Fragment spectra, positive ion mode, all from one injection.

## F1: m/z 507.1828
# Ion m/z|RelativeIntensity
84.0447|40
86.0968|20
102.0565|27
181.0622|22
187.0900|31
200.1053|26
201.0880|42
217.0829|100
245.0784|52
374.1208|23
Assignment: Fragments with one fitting formula: 86.0968 C5H12N+, 84.0447 C4H6NO+. Retention 2.8 min.

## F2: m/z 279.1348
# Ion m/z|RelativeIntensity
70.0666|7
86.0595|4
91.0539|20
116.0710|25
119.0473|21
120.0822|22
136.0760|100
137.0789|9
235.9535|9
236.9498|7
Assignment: [M+H]+ of C14H18N2O4; a weak lead is tyrosyl-proline, NC(Cc1ccc(O)cc1)C(=O)N1CCCC1C(=O)O or something close to it. Class: Carboxylic acids and derivatives. This scan alone may not settle the call. Estimated probability 0.58. Retention 2.3 min.
Structure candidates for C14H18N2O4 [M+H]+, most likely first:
  tyrosyl-proline, NC(Cc1ccc(O)cc1)C(=O)N1CCCC1C(=O)O (58%)
  NC(Cc1ccccc1)C(=O)N1CC(O)CC1C(=O)O (3%)
  other (39%)
Fragment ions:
  91.0539: C7H7+
  116.0710: C5H10NO2+
  120.0822: C8H10N+
  136.0760: C8H10NO+

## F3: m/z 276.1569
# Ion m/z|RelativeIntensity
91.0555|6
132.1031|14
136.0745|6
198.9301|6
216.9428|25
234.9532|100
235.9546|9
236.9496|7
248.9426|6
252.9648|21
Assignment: Fragments with one fitting formula: 132.1031 C6H14NO2+, 91.0555 C7H7+. Retention 1.8 min.

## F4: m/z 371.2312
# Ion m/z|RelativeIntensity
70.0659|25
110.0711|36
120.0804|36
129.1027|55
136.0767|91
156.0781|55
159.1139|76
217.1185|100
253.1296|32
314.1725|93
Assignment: Fragments with one fitting formula: 159.1139 C7H15N2O2+, 136.0767 C8H10NO+, 70.0659 C4H8N+. Retention 3.1 min.

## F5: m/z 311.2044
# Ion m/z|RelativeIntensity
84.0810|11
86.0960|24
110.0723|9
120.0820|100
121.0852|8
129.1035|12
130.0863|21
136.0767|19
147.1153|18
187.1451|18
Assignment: Fragments with one fitting formula: 84.0810 C5H10N+. Retention 3.5 min.

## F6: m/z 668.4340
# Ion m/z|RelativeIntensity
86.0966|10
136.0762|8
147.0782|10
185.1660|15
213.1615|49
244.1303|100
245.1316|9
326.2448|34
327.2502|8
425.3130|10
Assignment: Ion C32H58N7O8+, likely [M+H]+ of C32H57N7O8; structure open. Estimated probability 0.90. Retention 3.7 min.
Fragment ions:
  86.0966: C5H12N+
  136.0762: C8H10NO+
  147.0782: C5H11N2O3+
  185.1660: C10H21N2O+
  213.1615: C11H21N2O2+
  244.1303: C10H18N3O4+
  326.2448: C17H32N3O3+

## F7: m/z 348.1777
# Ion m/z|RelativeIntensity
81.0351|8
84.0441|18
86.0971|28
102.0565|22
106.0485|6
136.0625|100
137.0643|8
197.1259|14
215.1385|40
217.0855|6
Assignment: Fragments with one fitting formula: 136.0625 C5H6N5+, 86.0971 C5H12N+. Retention 0.8 min.

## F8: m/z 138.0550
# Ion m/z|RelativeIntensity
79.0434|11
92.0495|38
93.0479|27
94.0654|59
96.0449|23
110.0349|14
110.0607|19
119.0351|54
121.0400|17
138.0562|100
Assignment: Composition C7H8NO2+; not identified further. Retention 0.3 min.

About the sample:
Source: Mus musculus
Instrument: maXis
Preparation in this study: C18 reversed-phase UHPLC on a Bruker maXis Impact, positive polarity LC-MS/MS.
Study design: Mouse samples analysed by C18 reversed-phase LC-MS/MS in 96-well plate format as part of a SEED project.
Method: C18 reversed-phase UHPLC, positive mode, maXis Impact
Dataset: SEED - select analysis files
